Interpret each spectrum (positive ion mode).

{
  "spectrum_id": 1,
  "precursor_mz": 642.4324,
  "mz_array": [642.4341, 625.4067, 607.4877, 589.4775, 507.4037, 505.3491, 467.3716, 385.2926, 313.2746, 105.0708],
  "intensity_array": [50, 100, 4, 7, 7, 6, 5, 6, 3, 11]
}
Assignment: Neutral losses: NH3 to 625.4067. Ion formula probably C38H60NO7+. Estimated probability 0.51. RT 5.0 min.
Chance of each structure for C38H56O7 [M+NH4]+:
0.10 CCCCCCCCCCCCCCCC(=O)OCC(O)C1OC(c2ccc(C)cc2)OC2COC(c3ccc(C)cc3)OC21 (in silico)
0.90 not listed

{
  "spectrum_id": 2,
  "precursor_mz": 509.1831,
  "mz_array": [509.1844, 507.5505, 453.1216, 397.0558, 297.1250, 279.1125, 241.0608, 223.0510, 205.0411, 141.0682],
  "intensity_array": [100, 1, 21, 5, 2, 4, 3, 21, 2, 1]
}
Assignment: Likely metal adduct ion. Estimated probability 0.66. RT 4.7 min.

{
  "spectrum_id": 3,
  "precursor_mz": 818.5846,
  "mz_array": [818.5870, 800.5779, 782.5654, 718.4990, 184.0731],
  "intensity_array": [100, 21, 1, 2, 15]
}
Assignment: Neutral losses: H2O to 800.5779. C44H85NO10P+; most likely C44H84NO10P as [M+H]+. No structure assigned. Estimated probability 0.80. RT 4.3 min.

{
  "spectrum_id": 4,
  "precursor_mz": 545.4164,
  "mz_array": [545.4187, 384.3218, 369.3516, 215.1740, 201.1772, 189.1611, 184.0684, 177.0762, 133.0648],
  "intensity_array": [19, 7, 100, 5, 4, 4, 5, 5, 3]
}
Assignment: Ion formula probably C34H57O5+. Likely class: Steroids and steroid derivatives. This scan alone may not settle the call. Estimated probability 0.82. RT 4.3 min.
Chance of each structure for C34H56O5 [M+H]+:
0.24 CC(C)CCCC(C)C1CCC2C3CC=C4CC(OC(=O)OCC5(C)OOC5(C)C)CCC4(C)C3CCC12C
0.05 COCCOC(=O)CCC(=O)OC1CCC2(C)C(=CCC3C2CCC2(C)C(C(C)CCCC(C)C)CCC32)C1
0.71 not listed

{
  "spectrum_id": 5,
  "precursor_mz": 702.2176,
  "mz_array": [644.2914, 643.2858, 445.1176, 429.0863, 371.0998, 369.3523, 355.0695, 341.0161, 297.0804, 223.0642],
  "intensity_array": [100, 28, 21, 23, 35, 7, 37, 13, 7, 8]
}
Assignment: Likely siloxane background ion. Estimated probability 0.95. RT 4.7 min.

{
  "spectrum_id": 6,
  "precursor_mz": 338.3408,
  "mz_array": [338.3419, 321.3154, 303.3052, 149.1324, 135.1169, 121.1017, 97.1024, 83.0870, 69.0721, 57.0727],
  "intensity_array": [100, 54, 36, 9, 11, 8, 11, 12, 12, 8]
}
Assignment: Neutral losses: NH3 to 321.3154, H2O + NH3 to 303.3052. C22H44NO+; most likely C22H43NO as [M+H]+. No structure assigned. Estimated probability 0.91. RT 4.5 min.

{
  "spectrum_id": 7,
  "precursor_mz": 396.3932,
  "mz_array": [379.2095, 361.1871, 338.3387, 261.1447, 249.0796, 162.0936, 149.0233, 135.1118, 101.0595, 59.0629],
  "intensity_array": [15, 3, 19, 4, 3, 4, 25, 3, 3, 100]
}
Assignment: Ion formula probably C24H50N3O+. Another ion of the same compound would help confirm this. Much of the strong signal is not assigned to this ion. RT 4.5 min.

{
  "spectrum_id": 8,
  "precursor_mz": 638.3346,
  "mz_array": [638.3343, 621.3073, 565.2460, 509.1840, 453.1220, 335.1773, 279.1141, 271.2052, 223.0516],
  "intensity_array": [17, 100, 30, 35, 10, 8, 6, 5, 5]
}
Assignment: Neutral losses: NH3 to 621.3073. Ion formula probably C33H54NO7P2+. Estimated probability 0.59. RT 4.7 min.
Chance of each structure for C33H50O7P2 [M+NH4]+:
0.39 CC(C)(C)c1ccc(OP2OCC3(CO2)COP(=O)(Oc2ccc(C(C)(C)C)cc2C(C)(C)C)OC3)c(C(C)(C)C)c1
0.61 not listed

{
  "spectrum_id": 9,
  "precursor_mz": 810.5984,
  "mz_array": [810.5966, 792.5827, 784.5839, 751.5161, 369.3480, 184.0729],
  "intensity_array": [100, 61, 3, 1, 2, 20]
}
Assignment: Ion formula probably C46H85NO8P+. Estimated probability 0.66. RT 5.1 min.

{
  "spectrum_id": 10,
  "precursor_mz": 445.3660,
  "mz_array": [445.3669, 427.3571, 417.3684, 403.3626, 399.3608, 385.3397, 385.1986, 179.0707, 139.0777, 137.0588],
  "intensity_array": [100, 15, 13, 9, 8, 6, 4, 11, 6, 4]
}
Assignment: Neutral losses: H2O to 427.3571, CH2O2 to 399.3608. The ion is C29H49O3+. This scan alone may not settle the call. RT 5.0 min.

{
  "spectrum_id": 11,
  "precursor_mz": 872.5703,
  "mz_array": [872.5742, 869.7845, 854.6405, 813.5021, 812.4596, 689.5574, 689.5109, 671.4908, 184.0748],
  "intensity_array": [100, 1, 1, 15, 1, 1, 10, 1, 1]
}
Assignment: Neutral losses: C3H9N to 813.5021. Probably PC 40:6;O, C48H84NO9P, as [M+Na]+. Estimated probability 0.82. RT 5.2 min.

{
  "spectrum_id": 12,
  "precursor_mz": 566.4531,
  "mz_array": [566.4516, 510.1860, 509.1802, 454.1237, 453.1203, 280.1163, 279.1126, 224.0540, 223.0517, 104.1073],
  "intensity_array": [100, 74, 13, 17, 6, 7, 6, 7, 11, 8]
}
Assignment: Ion formula probably C30H65NO6P+. RT 4.7 min.

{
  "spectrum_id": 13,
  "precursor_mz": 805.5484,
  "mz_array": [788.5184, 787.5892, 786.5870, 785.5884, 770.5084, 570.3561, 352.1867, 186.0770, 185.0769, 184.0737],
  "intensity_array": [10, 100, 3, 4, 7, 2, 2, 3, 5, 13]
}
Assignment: Ion formula probably C44H80NNaO8P+. The selected precursor is its M+1 isotope peak. RT 5.1 min.

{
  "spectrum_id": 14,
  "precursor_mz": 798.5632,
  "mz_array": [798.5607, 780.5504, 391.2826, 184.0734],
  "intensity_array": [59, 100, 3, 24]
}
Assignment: C44H81NO9P+; most likely C44H80NO9P as [M+H]+. No structure assigned. Estimated probability 0.83. RT 5.0 min.

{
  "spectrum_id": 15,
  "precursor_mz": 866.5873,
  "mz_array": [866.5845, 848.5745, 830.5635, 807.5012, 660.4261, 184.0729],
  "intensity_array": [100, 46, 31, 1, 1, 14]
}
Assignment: A weak lead: PC 40:6;O2, C48H84NO10P, [M+H]+. Estimated probability 0.59. RT 4.4 min.

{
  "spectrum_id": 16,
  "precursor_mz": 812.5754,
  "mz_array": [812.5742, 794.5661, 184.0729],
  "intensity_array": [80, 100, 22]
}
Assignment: Neutral losses: H2O to 794.5661. Ion formula probably C45H83NO9P+. RT 4.9 min.

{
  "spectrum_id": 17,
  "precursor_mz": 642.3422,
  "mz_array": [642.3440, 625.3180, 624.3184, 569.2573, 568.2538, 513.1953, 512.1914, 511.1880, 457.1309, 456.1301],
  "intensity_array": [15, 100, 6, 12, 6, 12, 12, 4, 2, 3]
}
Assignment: Neutral losses: NH3 to 625.3180. Tentative formulas, best first: C36H48F3N3O2P+, score 0.09. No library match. RT 4.8 min.

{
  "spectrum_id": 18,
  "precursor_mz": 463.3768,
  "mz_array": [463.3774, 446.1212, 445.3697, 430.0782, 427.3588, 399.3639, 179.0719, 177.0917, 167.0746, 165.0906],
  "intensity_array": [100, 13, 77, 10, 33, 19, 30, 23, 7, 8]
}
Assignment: Neutral losses: H2O to 445.3697, 2 H2O to 427.3588, CH2O2 + H2O to 399.3639. C29H51O4+; most likely C29H50O4 as [M+H]+. No structure assigned. Estimated probability 0.83. RT 5.0 min.
Chance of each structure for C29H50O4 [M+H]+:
0.12 CC1=C(C)C(=O)C2(CCC(C)(O)CCCC(C)CCCC(C)CCCC(C)C)OC2(C)C1=O
0.11 Alpha-Tocospiro A, CC(=O)C1(O)C(C)=C(C)C(=O)C12CCC(C)(CCCC(C)CCCC(C)CCCC(C)C)O2
0.11 CC1=C(CCC(C)(O)CCCC(C)CCCC(C)CCCC(C)C)C(=O)C2(C)OC2(C)C1=O
0.05 CC(=O)C12OC(C)(CCCC(C)CCCC(C)CCCC(C)C)CCC1(O)C(=O)C(C)=C2C
0.03 CC1=C2CCC(C)(CCCC(C)CCCC(C)CCCC(C)C)OC23OC3(C)C(C)(O)C1=O
0.58 not listed

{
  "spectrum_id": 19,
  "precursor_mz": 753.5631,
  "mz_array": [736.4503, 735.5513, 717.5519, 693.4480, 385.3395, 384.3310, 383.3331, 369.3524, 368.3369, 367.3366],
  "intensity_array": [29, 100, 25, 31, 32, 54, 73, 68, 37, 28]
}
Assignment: Neutral losses: H2O to 735.5513. No confident formula. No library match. RT 5.2 min.

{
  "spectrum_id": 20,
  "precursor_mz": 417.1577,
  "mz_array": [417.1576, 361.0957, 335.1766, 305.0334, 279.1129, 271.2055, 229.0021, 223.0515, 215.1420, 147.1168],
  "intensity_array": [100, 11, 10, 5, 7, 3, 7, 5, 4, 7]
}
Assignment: Neutral losses: C4H8 to 361.0957. Likely CC(C)(C)c1ccc(OP2OCC3(COP(O)OC3)CO2)c(C(C)(C)C)c1 (C19H30O6P2, [M+H]+). Estimated probability 0.79. RT 4.7 min.
Chance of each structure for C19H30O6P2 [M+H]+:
0.79 CC(C)(C)c1ccc(OP2OCC3(COP(O)OC3)CO2)c(C(C)(C)C)c1
0.21 not listed

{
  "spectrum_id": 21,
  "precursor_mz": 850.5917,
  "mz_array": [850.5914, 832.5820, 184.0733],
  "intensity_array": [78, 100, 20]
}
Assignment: Neutral losses: H2O to 832.5820. A weak lead: PC 40:6;O, C48H84NO9P, [M+H]+. Estimated probability 0.64. RT 5.2 min.

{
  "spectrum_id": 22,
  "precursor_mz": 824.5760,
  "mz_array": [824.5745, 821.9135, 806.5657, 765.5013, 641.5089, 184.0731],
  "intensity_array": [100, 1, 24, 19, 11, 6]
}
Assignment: Neutral losses: H2O to 806.5657, C3H9N to 765.5013. A weak lead: PC 38:5;O, C46H82NO9P, [M+H]+. Estimated probability 0.59. RT 5.1 min.

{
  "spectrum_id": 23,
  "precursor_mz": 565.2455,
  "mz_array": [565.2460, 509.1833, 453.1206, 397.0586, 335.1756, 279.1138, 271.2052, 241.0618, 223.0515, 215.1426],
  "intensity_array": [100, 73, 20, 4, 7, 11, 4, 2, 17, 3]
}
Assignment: Neutral losses: C4H8 to 509.1833. Ion formula probably C29H43O7P2+. Estimated probability 0.58. RT 4.8 min.

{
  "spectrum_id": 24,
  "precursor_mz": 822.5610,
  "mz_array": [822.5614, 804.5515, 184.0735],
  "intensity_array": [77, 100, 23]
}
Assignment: Neutral losses: H2O to 804.5515. Probably PC 38:6;O, C46H80NO9P, as [M+H]+. Estimated probability 0.83. RT 4.4 min.

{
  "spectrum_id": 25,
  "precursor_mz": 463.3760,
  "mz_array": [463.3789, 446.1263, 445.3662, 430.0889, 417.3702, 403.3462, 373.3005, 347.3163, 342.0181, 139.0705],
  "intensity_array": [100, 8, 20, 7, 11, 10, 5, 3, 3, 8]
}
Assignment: Neutral losses: H2O to 445.3662, CH2O2 to 417.3702. Ion formula probably C29H51O4+. RT 4.3 min.

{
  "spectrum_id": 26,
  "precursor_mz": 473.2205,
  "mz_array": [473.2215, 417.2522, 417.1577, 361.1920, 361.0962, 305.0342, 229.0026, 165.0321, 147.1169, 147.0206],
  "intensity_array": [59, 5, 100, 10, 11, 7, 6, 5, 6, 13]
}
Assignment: Neutral losses: C4H8 to 417.1577. Small ions: 147.1169 C11H15+. No confident formula. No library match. RT 4.7 min.

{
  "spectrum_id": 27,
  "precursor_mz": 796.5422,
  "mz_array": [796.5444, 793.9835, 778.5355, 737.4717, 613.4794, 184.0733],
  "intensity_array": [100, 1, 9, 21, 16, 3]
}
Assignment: Neutral losses: H2O to 778.5355, C3H9N to 737.4717. Ion formula probably C44H79NO9P+. Estimated probability 0.58. RT 4.4 min.

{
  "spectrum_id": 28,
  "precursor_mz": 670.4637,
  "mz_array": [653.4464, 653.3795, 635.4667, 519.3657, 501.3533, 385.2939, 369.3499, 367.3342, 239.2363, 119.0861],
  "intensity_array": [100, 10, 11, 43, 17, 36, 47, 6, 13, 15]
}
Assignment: Ion formula probably C40H64NO7+. Estimated probability 0.62. RT 5.2 min.

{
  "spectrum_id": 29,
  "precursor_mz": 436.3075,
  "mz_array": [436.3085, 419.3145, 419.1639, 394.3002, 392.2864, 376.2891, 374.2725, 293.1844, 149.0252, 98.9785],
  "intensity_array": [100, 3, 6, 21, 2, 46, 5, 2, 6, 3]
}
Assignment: Neutral losses: C2H2O to 394.3002, C2H4O2 to 376.2891. Tentative formulas, best first: C22H46NO5S+, score 0.42. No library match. RT 4.6 min.

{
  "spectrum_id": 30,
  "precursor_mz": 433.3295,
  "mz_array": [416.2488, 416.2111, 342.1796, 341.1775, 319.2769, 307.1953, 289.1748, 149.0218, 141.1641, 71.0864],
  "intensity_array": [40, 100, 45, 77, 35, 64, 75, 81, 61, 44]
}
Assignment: Small ions: 141.1641 C10H21+, 71.0864 C5H11+. No confident formula. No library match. RT 5.2 min.

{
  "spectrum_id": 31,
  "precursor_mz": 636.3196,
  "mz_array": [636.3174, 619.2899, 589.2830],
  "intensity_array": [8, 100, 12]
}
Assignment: Tentative formulas, best first: C33H50NO9S+, score 0.11. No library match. RT 4.4 min.

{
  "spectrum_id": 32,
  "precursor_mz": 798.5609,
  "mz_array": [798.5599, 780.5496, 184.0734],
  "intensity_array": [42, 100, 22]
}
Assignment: Neutral losses: H2O to 780.5496. C44H81NO9P+; most likely C44H80NO9P as [M+H]+. No structure assigned. Likely class: Glycerophospholipids. Estimated probability 0.83. RT 4.6 min.

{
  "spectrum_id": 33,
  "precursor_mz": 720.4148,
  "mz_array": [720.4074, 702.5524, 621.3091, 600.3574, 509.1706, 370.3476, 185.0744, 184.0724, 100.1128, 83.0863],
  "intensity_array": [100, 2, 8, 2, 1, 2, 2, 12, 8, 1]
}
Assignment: Small ions: 100.1128 C6H14N+, 83.0863 C6H11+. No confident formula. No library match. RT 4.8 min.

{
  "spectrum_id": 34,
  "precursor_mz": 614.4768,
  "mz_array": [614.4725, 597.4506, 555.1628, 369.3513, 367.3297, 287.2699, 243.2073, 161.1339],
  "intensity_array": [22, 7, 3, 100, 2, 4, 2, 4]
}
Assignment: C38H64NO5+; most likely C38H60O5 as [M+NH4]+. No structure assigned. Estimated probability 0.80. RT 5.0 min.

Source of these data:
Organism or sample type: Rattus norvegicus
This injection: treatment: caloric restriction 40%; material: plasma; feeding state: Fast; time: 52 weeks of diet; method: reversed phase LC-QTOF; genotype: low capacity runner
Study: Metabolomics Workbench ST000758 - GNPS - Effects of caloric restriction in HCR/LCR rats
